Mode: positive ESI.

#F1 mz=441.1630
- 120.0420: 36
- 121.0260: 159 [C5H6NaO2+]
- 183.9694: 67
- 188.0684: 56 [C9H11NNaO2+]
- 206.1154: 133 [C10H17NNaO2+]
- 212.0912: 21
- 240.0998: 222 [C13H15NNaO2+]
- 250.1053: 334 [C11H17NNaO4+]
- 255.1469: 24
- 272.0369: 40
- 284.0895: 319 [C14H15NNaO4+]
- 285.0929: 37
- 298.0160: 37
- 301.1532: 24
- 316.0272: 59
- 325.1767: 64
- 352.2594: 67
- 369.1784: 42 [C19H26N2NaO4+ (C2O3 lost)]
- 379.1636: 24
- 397.1739: 999 [C20H26N2NaO5+ (CO2 lost)]
- 398.1772: 194
Result: Ion formula probably C21H26N2NaO7+. Observed at 4.3 min.

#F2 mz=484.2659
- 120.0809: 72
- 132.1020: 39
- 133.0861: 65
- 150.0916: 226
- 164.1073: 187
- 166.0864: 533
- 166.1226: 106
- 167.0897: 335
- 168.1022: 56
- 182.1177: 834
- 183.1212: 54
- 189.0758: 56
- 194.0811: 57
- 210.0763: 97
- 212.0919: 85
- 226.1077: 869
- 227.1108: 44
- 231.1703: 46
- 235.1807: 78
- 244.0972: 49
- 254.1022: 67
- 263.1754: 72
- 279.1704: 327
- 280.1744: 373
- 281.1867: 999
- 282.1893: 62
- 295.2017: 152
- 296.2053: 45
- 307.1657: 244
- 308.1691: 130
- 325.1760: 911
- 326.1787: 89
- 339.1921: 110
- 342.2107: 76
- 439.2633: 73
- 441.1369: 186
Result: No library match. Candidate ion formulas, none certain: C23H38N3O8+ (84% of fragment height). Neutral losses: C8H13NO5 to 281.1867. Fragments with one fitting formula: 166.1226 C10H16NO+, 164.1073 C10H14NO+, 150.0916 C9H12NO+, 133.0861 C6H13O3+. Observed at 4.3 min.

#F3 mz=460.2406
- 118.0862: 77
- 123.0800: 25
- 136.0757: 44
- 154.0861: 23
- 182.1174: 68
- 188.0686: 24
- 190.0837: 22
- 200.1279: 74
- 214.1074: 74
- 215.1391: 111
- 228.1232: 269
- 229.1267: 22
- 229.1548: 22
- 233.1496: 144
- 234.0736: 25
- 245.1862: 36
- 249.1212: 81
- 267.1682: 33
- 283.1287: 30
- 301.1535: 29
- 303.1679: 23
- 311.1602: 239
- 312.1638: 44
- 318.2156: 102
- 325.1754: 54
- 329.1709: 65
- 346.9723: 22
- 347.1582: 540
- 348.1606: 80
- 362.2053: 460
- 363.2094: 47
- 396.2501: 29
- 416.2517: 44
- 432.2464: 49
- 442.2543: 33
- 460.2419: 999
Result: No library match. No formula scored well. Fragments with one fitting formula: 136.0757 C8H10NO+, 118.0862 C5H12NO2+. Observed at 4.1 min.

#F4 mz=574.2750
- 120.0808: 865
- 121.0842: 49
- 162.0914: 724 [C10H12NO+]
- 212.0915: 141 [C10H14NO4+]
- 219.1490: 60 [C13H19N2O+]
- 229.1547: 103 [C11H21N2O3+]
- 246.1125: 180 [C14H16NO3+]
- 251.1500: 55 [C11H23O6+]
- 261.1596: 173 [C15H21N2O2+]
- 263.1403: 53 [C14H19N2O3+]
- 263.1544: 133 [C18H19N2+]
- 264.1226: 83 [C14H18NO4+]
- 265.1549: 424 [C14H21N2O3+]
- 267.1492: 600 [C17H19N2O+]
- 268.1529: 98
- 291.1494: 279 [C19H19N2O+]
- 292.1529: 54
- 295.1443: 244 [C18H19N2O2+]
- 309.1599: 999 [C19H21N2O2+]
- 310.1631: 138
- 311.1607: 47 [C15H23N2O5+]
- 319.1441: 143 [C20H19N2O2+]
- 325.1756: 77 [C16H25N2O5+]
- 337.1551: 274 [C20H21N2O3+]
- 343.1668: 62 [C19H23N2O4+]
- 345.1606: 215
- 345.1808: 46 [C19H25N2O4+]
- 348.1893: 73
- 360.1918: 106 [C19H26N3O4+]
- 373.1546: 98
- 375.1694: 66
- 393.1818: 252 [C23H25N2O4+]
- 454.2335: 48 [C25H32N3O5+]
- 456.2141: 48 [C24H30N3O6+]
- 461.2733: 435
- 462.2207: 65
Result: Likely formula C29H39N3O9 ([M+H]+, ion C29H40N3O9+). Observed at 4.1 min.

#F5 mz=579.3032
- 166.0865: 377 [C9H12NO2+]
- 166.1227: 21
- 167.0896: 20
- 182.1177: 183 [C10H16NO2+]
- 183.1492: 22
- 194.1177: 58 [C11H16NO2+]
- 210.1125: 25
- 212.0919: 51 [C10H14NO4+]
- 226.1077: 96 [C11H16NO4+]
- 229.1549: 572 [C11H21N2O3+]
- 230.1588: 41
- 279.1706: 999 [C15H23N2O3+]
- 280.1743: 105
- 307.1655: 345 [C16H23N2O4+]
- 308.1689: 37
- 323.1605: 191 [C16H23N2O5+]
- 325.1758: 31
- 326.2075: 73 [C16H28N3O4+]
- 351.1551: 78 [C17H23N2O6+]
Result: Ion formula probably C28H43N4O9+. This scan alone may not settle the call. Observed at 4.4 min.

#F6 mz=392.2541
- 120.0808: 760
- 121.0842: 34
- 132.1020: 21
- 149.0234: 24
- 233.1650: 999 [C14H21N2O+]
- 234.1686: 79
- 236.0895: 24
- 245.1862: 120 [C12H25N2O3+]
- 261.1600: 140 [C15H21N2O2+]
- 349.1737: 57
Result: [M+H]+ of C21H33N3O4; a weak lead is Phe-Leu-Leu, CC(C)CC(NC(=O)C(CC(C)C)NC(=O)C(N)Cc1ccccc1)C(=O)O or something close to it. Class: Polypeptides. Observed at 4.0 min.
Candidates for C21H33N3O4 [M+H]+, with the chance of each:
Phe-Leu-Leu, CC(C)CC(NC(=O)C(CC(C)C)NC(=O)C(N)Cc1ccccc1)C(=O)O: 0.34
Phe-Leu-Ile, CCC(C)C(NC(=O)C(CC(C)C)NC(=O)C(N)Cc1ccccc1)C(=O)O: 0.14
Phe-Ile-Leu, CCC(C)C(NC(=O)C(N)Cc1ccccc1)C(=O)NC(CC(C)C)C(=O)O: 0.08
Phe-Ile-Ile, CCC(C)C(NC(=O)C(NC(=O)C(N)Cc1ccccc1)C(C)CC)C(=O)O: 0.05
not listed: 0.39

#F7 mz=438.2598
- 101.0597: 28
- 109.0649: 20
- 111.0804: 21
- 113.0601: 25
- 115.0755: 34
- 120.0808: 35
- 123.0804: 52 [C8H11O+]
- 131.0703: 41 [C6H11O3+]
- 136.0758: 56 [C8H10NO+]
- 166.0864: 814 [C9H12NO2+]
- 167.0900: 57
- 182.0815: 37
- 182.1178: 50 [C10H16NO2+]
- 183.1496: 26
- 194.0811: 53 [C10H12NO3+]
- 200.1282: 62 [C10H18NO3+]
- 203.0909: 20
- 211.1077: 27
- 212.0918: 231 [C10H14NO4+]
- 213.0957: 25
- 228.1237: 32
- 229.0970: 27
- 229.1549: 40
- 279.1705: 999 [C15H23N2O3+]
- 279.2039: 28
- 280.1740: 146
- 307.1656: 230 [C16H23N2O4+]
- 308.1682: 41
- 325.1758: 42 [C16H25N2O5+]
- 326.2082: 24
- 341.2074: 97 [C17H29N2O5+ (C5H7NO lost)]
- 420.1333: 40
- 438.2600: 177 [C22H36N3O6+ (precursor)]
Result: Likely formula C22H35N3O6 ([M+H]+, ion C22H36N3O6+). Observed at 4.2 min.

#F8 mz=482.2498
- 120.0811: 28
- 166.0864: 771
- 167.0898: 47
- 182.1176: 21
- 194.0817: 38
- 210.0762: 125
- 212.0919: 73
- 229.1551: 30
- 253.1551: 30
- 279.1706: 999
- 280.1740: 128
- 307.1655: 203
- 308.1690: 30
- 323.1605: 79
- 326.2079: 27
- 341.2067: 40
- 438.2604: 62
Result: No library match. Candidate ion formulas, none certain: C23H36N3O8+ (91% of fragment height). Neutral losses: C8H13NO5 to 279.1706. Observed at 3.9 min.

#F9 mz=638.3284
- 104.0529: 46
- 120.0810: 69
- 136.0758: 48 [C8H10NO+]
- 141.1024: 115 [C7H13N2O+]
- 183.1242: 160 [C8H15N4O+]
- 213.1237: 34
- 213.1599: 45 [C11H21N2O2+]
- 225.1236: 27
- 242.1291: 30
- 243.1128: 44 [C14H15N2O2+]
- 243.1493: 36
- 263.1393: 205 [C14H19N2O3+]
- 265.1548: 55 [C14H21N2O3+]
- 269.1496: 79 [C13H21N2O4+]
- 270.1242: 83 [C15H16N3O2+]
- 271.1441: 28
- 285.1710: 96
- 297.1084: 28
- 313.1394: 56 [C14H21N2O6+]
- 313.1662: 97 [C17H21N4O2+]
- 341.1348: 34
- 346.1875: 94
- 359.1611: 35
- 390.1822: 27
- 426.2023: 40 [C23H28N3O5+]
- 432.2397: 71
- 449.2661: 34
- 460.2344: 63
- 495.2718: 285 [C26H35N6O4+]
- 496.2754: 46
- 535.2925: 48 [C30H39N4O5+]
- 539.2627: 37
- 577.3133: 58 [C31H41N6O5+ (CH3NO2 lost)]
- 594.3404: 999 [C31H44N7O5+ (CO2 lost)]
- 595.3435: 234
- 638.3311: 314 [C32H44N7O7+ (precursor)]
Result: Ion formula probably C32H44N7O7+. Observed at 3.9 min.

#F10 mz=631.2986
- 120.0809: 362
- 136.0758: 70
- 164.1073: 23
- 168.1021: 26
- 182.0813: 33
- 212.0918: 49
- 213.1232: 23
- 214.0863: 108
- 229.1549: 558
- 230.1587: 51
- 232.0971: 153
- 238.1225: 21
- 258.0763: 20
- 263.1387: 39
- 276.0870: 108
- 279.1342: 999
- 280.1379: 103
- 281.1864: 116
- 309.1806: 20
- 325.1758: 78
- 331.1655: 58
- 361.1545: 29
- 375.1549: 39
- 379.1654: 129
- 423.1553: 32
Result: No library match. No formula scored well. Fragments with one fitting formula: 136.0758 C8H10NO+. Observed at 4.0 min.

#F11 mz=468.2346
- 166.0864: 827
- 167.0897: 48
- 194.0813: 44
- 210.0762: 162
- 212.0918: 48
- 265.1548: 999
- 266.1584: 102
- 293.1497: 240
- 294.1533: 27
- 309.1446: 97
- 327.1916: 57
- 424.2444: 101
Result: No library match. Candidate ion formulas, none certain: C22H34N3O8+ (89% of fragment height). Neutral losses: CO2 to 424.2444, C8H13NO5 to 265.1548. Observed at 3.9 min.

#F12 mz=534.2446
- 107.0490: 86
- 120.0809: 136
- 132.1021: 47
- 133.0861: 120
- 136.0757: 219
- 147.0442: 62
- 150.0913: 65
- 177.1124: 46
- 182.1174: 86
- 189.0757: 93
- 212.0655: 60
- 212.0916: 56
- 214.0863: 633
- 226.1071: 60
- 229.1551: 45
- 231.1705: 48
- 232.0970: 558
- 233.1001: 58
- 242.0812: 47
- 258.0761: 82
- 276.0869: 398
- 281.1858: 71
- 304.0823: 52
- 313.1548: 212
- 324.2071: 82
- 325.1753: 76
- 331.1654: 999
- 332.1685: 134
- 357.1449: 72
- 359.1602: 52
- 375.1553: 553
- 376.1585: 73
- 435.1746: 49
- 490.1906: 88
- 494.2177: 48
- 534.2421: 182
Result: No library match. Candidate ion formulas, none certain: C26H36N3O9+ (89% of fragment height). Neutral losses: C8H13NO5 to 331.1654. Fragments with one fitting formula: 150.0913 C9H12NO+, 136.0757 C8H10NO+, 133.0861 C6H13O3+, 107.0490 C7H7O+. Commonly read as 136.0757 (tyrosine immonium), though other structures fit. Observed at 3.9 min.

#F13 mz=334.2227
- 101.0597: 408 [C5H9O2+]
- 108.0782: 88
- 109.0649: 227 [C7H9O+]
- 111.0439: 73 [C6H7O2+]
- 111.0805: 310 [C7H11O+]
- 113.0597: 999 [C6H9O2+]
- 115.0755: 272 [C6H11O2+]
- 120.9796: 63
- 121.0261: 278
- 121.1011: 63 [C9H13+]
- 123.0806: 274 [C8H11O+]
- 130.0654: 144
- 131.0704: 121 [C6H11O3+]
- 132.0848: 56
- 132.1015: 55
- 135.1173: 66 [C10H15+]
- 137.0961: 128 [C9H13O+]
- 142.0323: 274
- 153.0910: 74 [C9H13O2+]
- 169.0859: 215 [C9H13O3+]
- 169.9146: 57
- 170.0269: 242
- 179.1066: 145 [C11H15O2+]
- 206.1153: 150
- 213.1127: 62
- 218.1182: 59 [C13H16NO2+]
- 240.0337: 62
- 250.1060: 116
- 268.0897: 105
- 289.1013: 78
- 294.0951: 161
- 299.1492: 71
- 311.0365: 57
Result: Likely formula C16H28O6 ([M+NH4]+, ion C16H32NO6+). This scan alone may not settle the call. Observed at 4.1 min.

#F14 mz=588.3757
- 120.0808: 151
- 183.1493: 369 [C10H19N2O+]
- 184.1525: 100
- 199.1806: 210 [C11H23N2O+]
- 211.1442: 613 [C11H19N2O2+]
- 212.0917: 28
- 212.1478: 152
- 217.1337: 539 [C13H17N2O+]
- 218.1375: 56
- 227.1756: 156 [C12H23N2O2+]
- 228.1233: 51 [C11H18NO4+]
- 229.1547: 35
- 231.1705: 181 [C11H23N2O3+]
- 245.1286: 999 [C14H17N2O2+]
- 245.1862: 21
- 246.1321: 125
- 261.1598: 24
- 311.1606: 21
- 324.2284: 386 [C17H30N3O3+]
- 325.2316: 43
- 330.2182: 28
- 340.2024: 87 [C20H26N3O2+]
- 342.2391: 78 [C17H32N3O4+]
- 343.1857: 23
- 343.2419: 110
- 358.2128: 708 [C20H28N3O3+]
- 359.2158: 105
- 423.2956: 21
- 441.3076: 136 [C22H41N4O5+]
- 442.3106: 32
- 443.3018: 294 [C25H39N4O3+]
- 444.3044: 51
- 471.2966: 292 [C26H39N4O4+]
- 472.3004: 58
- 489.3076: 30
- 588.3762: 126 [C31H50N5O6+ (precursor)]
Result: [M+H]+ of C31H49N5O6; a weak lead is CCC(C)C(NC(=O)C1CCCN1C(=O)C(N)Cc1ccccc1)C(=O)NC(CC(C)C)C(=O)NC(C(=O)O)C(C)C or something close to it. Class: Polypeptides. Observed at 3.9 min.
Candidates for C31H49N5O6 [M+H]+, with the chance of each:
CCC(C)C(NC(=O)C(NC(=O)C1CCCN1C(=O)C(N)Cc1ccccc1)C(C)CC)C(=O)NC(C(=O)O)C(C)C: 0.15
CCC(C)C(NC(=O)C1CCCN1C(=O)C(N)Cc1ccccc1)C(=O)NC(CC(C)C)C(=O)NC(C(=O)O)C(C)C: 0.04
not listed: 0.81

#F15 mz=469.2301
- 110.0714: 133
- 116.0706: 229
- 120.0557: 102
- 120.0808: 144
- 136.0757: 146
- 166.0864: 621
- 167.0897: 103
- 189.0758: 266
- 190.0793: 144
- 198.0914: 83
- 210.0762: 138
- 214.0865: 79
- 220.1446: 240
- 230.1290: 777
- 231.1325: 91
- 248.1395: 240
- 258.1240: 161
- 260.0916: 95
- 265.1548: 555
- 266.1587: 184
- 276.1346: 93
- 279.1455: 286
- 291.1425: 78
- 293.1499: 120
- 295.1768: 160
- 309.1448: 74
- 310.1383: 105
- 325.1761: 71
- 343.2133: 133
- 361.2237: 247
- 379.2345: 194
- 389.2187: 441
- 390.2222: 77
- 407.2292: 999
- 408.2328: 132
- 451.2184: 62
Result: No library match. Candidate ion formulas, none certain: C21H33N4O8+ (96% of fragment height). Fragments with one fitting formula: 136.0757 C8H10NO+, 120.0557 C6H6N3+, 116.0706 C5H10NO2+, 110.0714 C5H8N3+. Observed at 4.0 min.

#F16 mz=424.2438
- 101.0599: 33
- 102.0551: 46 [C4H8NO2+]
- 102.0676: 51
- 103.0391: 69 [C4H7O3+]
- 111.0805: 29
- 113.0599: 42 [C6H9O2+]
- 116.0707: 33
- 120.0808: 297
- 123.0806: 42 [C8H11O+]
- 129.0547: 116 [C6H9O3+]
- 130.0501: 25
- 130.0577: 25
- 131.0704: 58 [C6H11O3+]
- 132.1020: 159 [C6H14NO2+]
- 133.0317: 31
- 133.0860: 210
- 136.0759: 113 [C8H10NO+]
- 148.0604: 34
- 165.0547: 36
- 166.0864: 802 [C9H12NO2+]
- 167.0895: 55
- 177.1124: 65
- 194.0818: 44 [C10H12NO3+]
- 197.1289: 53 [C10H17N2O2+]
- 212.0920: 151 [C10H14NO4+]
- 214.1439: 114 [C11H20NO3+]
- 215.1474: 27
- 231.1133: 115 [C13H15N2O2+]
- 243.1342: 30
- 265.1549: 999 [C14H21N2O3+]
- 266.1584: 88
- 287.1707: 25
- 293.1498: 336 [C15H21N2O4+]
- 311.1599: 48 [C15H23N2O5+]
- 327.1920: 70 [C16H27N2O5+ (C5H7NO lost)]
- 424.2446: 204 [C21H34N3O6+ (precursor)]
Result: Likely formula C21H33N3O6 ([M+H]+, ion C21H34N3O6+). Observed at 4.0 min.

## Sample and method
Acquired on: Q Exactive
Sample: run type: medium control; method: C18 reverse phase, positive mode, Q Exactive; extract: methanol-water (1:1)
Title: Populus trees 153 microbial isolates
Accession: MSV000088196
